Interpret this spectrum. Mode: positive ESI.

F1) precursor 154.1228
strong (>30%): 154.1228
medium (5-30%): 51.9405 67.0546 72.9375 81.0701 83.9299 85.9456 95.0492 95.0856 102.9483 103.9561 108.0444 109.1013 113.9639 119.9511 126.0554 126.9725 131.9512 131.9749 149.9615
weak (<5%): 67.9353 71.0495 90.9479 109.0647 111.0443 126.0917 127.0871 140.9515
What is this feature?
Best ion formula, uncertain: C9H16NO+. Observed at 0.0 min.

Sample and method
Organism or sample type: Homo sapiens
Acquired on: Q Exactive
Study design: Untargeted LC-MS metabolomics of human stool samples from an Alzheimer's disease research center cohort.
Material: stool
Data set: U19 Stanford ADRC Samples
Keywords: metabolomics, stool samples
